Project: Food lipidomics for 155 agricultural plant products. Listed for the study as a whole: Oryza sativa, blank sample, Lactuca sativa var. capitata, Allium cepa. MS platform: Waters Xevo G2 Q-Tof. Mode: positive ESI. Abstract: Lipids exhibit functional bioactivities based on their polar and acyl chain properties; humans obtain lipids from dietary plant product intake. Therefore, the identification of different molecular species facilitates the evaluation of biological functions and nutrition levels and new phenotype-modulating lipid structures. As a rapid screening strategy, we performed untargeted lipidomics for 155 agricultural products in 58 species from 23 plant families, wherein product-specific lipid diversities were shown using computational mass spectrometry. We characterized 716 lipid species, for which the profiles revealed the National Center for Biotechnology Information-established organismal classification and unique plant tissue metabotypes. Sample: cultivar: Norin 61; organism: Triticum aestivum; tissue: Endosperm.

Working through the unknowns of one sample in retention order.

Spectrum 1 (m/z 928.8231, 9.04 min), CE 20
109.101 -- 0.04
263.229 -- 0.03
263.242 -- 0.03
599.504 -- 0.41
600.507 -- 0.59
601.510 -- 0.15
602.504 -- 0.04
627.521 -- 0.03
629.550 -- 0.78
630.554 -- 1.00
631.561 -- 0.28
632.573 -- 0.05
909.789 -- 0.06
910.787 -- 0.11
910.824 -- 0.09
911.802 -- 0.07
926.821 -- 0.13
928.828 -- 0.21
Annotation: Ion formula probably C59H108NO6+.

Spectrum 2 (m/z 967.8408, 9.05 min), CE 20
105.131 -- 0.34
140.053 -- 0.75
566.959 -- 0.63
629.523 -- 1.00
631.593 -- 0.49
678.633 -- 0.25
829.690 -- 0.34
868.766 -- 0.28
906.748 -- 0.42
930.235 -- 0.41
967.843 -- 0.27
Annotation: Composition C61H111N2O6+; not identified further. This ion alone may not settle the call. Much of the strong signal is not assigned to this ion.

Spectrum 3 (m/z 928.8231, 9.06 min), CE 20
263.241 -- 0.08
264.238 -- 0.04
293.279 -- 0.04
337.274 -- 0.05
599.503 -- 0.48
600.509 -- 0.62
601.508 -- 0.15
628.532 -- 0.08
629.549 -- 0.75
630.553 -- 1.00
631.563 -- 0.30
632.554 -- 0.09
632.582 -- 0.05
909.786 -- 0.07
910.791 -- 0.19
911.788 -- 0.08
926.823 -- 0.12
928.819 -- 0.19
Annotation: Composition C59H108NO6+; not identified further. Likely class: Glycerolipids. What was isolated is the M+2 isotope of that ion. (p = 0.91)

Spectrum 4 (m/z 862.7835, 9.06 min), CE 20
133.098 -- 0.07
561.487 -- 0.18 <C36H65O4+>
563.472 -- 0.11
565.520 -- 1.00 <C36H69O4+>
566.526 -- 0.27
567.512 -- 0.06
567.541 -- 0.06
575.485 -- 1.00
575.523 -- 0.33 <C34H71O6+>
576.496 -- 0.39 <C36H66NO4+>
576.529 -- 0.11
577.519 -- 0.09 <C37H69O4+>
589.498 -- 0.55
589.531 -- 0.54
590.513 -- 0.17 <C37H68NO4+>
590.544 -- 0.33
591.517 -- 0.12
862.774 -- 0.27
Annotation: Ion formula probably C54H104NO6+. (p = 0.80)

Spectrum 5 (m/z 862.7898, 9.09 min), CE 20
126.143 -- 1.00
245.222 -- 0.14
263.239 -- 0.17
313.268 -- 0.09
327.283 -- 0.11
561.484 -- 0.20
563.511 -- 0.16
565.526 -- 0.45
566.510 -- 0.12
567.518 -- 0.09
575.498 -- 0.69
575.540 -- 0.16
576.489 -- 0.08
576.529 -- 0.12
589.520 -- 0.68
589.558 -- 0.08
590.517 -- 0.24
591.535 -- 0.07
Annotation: Ion formula probably C54H104NO6+.

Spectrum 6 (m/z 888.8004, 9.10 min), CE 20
121.102 -- 0.12 <C9H13+>
263.238 -- 0.12 <C18H31O+>
575.502 -- 0.20 <C37H67O4+>
576.492 -- 0.15
589.522 -- 0.64 <C38H69O4+>
590.526 -- 0.28
591.541 -- 1.00
592.544 -- 0.42
593.532 -- 0.10
601.523 -- 0.70 <C39H69O4+>
602.522 -- 0.38
615.531 -- 0.22 <C40H71O4+>
615.555 -- 0.14 <C37H75O6+>
616.530 -- 0.13 <C39H70NO4+>
854.730 -- 0.13
871.787 -- 0.10
872.807 -- 0.11
888.811 -- 0.53 <precursor>
Annotation: Composition C56H106NO6+; not identified further. (p = 1.00)

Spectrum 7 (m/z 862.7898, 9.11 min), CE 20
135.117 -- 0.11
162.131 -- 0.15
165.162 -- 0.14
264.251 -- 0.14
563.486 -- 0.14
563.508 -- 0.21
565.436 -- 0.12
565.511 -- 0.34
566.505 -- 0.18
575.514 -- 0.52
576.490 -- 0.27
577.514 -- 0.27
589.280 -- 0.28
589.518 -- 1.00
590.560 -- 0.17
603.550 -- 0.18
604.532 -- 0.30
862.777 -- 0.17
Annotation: Composition C54H104NO6+; not identified further. A better scan would help confirm this.

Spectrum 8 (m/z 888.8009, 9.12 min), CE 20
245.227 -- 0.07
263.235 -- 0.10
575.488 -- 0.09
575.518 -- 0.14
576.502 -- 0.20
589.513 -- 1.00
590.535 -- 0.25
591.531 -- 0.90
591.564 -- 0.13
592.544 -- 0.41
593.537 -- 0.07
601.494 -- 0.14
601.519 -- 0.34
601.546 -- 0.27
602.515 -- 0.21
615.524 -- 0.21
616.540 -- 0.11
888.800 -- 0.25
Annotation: Composition C56H106NO6+; not identified further.

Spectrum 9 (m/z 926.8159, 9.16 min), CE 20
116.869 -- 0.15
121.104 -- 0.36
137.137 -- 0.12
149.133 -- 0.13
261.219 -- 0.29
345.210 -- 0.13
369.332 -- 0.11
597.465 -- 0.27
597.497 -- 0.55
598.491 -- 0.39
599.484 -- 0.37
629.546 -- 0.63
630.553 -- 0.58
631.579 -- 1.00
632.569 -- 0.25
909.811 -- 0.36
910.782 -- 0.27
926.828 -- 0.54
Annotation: Composition C59H108NO6+; not identified further. A better scan would help confirm this.

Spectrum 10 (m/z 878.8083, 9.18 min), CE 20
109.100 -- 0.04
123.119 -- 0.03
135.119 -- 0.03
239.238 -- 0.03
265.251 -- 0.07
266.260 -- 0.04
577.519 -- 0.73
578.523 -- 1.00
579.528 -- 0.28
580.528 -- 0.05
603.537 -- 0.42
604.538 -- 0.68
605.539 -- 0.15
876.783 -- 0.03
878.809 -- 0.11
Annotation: Ion formula probably C55H106NO6+.

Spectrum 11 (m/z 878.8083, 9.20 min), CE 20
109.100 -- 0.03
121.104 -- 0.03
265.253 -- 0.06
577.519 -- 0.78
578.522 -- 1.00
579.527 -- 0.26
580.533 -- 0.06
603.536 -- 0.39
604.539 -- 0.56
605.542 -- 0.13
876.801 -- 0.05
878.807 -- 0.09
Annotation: Composition C55H106NO6+; not identified further. What was isolated is the M+2 isotope of that ion. (p = 0.91)

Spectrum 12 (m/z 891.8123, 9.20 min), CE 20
327.261 -- 0.40
575.494 -- 0.62 <C36H65NO4+•>
602.523 -- 1.00
603.561 -- 0.34 <C39H73NO3+•>
Annotation: Ion formula probably C55H107N2O6+. This ion alone may not settle the call. (p = 0.87)

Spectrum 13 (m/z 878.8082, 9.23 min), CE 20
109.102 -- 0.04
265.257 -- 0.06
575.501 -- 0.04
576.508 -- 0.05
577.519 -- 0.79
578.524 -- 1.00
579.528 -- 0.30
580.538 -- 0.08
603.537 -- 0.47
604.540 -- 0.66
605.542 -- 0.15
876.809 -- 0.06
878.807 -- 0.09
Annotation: Ion formula probably C55H106NO6+.

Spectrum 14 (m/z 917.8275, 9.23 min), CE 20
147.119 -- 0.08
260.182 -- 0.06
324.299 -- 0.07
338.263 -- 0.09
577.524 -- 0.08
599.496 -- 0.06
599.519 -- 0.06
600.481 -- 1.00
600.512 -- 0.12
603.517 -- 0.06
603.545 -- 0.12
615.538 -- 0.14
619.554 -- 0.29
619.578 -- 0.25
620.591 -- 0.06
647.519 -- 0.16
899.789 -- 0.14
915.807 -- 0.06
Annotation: Composition C57H109N2O6+; not identified further. This ion alone may not settle the call.

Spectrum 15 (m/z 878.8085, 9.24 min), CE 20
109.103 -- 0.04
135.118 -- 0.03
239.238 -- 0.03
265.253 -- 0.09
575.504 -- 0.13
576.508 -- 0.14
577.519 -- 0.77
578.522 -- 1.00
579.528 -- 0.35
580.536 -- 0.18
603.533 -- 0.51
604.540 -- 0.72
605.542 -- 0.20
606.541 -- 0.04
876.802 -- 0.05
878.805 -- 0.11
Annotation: Composition C55H106NO6+; not identified further. What was isolated is the M+2 isotope of that ion. (p = 0.95)

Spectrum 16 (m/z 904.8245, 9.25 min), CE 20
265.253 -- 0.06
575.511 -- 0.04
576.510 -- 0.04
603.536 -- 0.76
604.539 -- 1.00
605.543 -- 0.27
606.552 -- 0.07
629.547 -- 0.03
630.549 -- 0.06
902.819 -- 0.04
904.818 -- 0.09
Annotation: Ion formula probably C57H108NO6+.

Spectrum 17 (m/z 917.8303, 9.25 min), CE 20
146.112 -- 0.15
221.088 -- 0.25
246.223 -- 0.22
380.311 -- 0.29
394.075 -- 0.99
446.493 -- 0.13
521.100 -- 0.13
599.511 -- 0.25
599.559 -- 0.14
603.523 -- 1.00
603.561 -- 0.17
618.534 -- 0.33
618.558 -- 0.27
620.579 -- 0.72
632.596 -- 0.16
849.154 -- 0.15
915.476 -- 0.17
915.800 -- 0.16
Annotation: Composition C57H109N2O6+; not identified further. This ion alone may not settle the call.

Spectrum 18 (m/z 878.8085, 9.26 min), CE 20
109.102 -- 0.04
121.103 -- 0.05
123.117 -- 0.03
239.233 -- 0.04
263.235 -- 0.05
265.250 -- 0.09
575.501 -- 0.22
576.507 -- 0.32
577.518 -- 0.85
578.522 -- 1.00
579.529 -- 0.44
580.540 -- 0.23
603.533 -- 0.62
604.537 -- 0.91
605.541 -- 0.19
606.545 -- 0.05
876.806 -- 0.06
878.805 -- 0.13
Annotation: Composition C55H106NO6+; not identified further. What was isolated is the M+2 isotope of that ion.

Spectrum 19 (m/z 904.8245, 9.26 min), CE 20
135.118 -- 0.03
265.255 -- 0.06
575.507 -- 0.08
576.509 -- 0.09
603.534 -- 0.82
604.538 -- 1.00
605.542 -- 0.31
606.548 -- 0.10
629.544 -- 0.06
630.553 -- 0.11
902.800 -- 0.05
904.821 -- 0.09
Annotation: Composition C57H108NO6+; not identified further. What was isolated is the M+2 isotope of that ion.

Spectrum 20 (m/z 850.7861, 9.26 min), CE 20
247.256 -- 0.06
256.258 -- 0.11
313.292 -- 0.06
551.499 -- 0.71
552.512 -- 0.26
553.624 -- 0.10
555.516 -- 0.09
565.501 -- 0.05
576.509 -- 0.14 <C37H68O4+•>
577.446 -- 0.07
577.505 -- 1.00 <C36H67NO4+•>
577.532 -- 0.56
577.568 -- 0.06
578.053 -- 0.06
578.516 -- 0.88 <C36H68NO4+>
579.511 -- 0.16
579.538 -- 0.24 <C37H71O4+>
580.529 -- 0.07 <C36H70NO4+>
Annotation: Ion formula probably C53H104NO6+. (p = 0.89)

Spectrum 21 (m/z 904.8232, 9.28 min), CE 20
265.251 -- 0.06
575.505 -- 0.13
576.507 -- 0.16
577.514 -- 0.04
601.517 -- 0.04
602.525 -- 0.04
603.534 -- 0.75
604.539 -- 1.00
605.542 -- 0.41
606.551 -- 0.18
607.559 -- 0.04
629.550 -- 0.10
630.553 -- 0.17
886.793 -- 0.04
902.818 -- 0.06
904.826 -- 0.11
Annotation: Composition C57H108NO6+; not identified further. What was isolated is the M+2 isotope of that ion. (p = 0.94)

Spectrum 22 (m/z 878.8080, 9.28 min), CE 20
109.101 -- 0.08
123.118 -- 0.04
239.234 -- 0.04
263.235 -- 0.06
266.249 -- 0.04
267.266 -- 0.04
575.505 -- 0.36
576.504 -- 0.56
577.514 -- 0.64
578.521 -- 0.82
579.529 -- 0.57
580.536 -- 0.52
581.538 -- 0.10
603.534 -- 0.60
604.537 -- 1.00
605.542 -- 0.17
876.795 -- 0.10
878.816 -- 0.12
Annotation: Composition C55H106NO6+; not identified further. What was isolated is the M+2 isotope of that ion.

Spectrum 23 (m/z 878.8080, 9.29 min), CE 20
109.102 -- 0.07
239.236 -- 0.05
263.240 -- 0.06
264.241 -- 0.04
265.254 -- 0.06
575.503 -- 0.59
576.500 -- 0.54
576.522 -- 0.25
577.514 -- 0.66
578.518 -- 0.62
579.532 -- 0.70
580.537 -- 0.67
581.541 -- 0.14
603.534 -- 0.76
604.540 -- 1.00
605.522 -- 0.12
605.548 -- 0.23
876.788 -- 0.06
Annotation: Composition C55H106NO6+; not identified further. Likely class: Glycerolipids. What was isolated is the M+2 isotope of that ion. (p = 0.94)

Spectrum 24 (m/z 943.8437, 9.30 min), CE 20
121.106 -- 0.41
209.109 -- 0.94 <C14H13N2+>
266.258 -- 0.22
321.234 -- 0.18 <C22H29N2+>
599.485 -- 0.14
600.489 -- 0.27 <C37H64N2O4+•>
600.514 -- 0.31 <C39H68O4+•>
601.531 -- 0.61 <C38H69N2O3+>
603.528 -- 0.74 <C34H71N2O6+>
603.696 -- 1.00
629.552 -- 0.27 <C41H73O4+>
641.555 -- 0.15 <C42H73O4+>
644.555 -- 0.30
647.574 -- 0.34 <C40H75N2O4+>
925.823 -- 0.14
940.846 -- 0.15
941.813 -- 0.14
Annotation: Composition C59H111N2O6+; not identified further. This ion alone may not settle the call. (p = 0.98)

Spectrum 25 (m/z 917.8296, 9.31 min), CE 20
264.269 -- 0.85 <C18H34N+>
521.114 -- 1.00
616.563 -- 0.69
617.554 -- 0.88 <C40H73O4+>
630.573 -- 0.88 <C40H74N2O3+•>
Annotation: Composition C57H109N2O6+; not identified further. This ion alone may not settle the call. (p = 0.95)
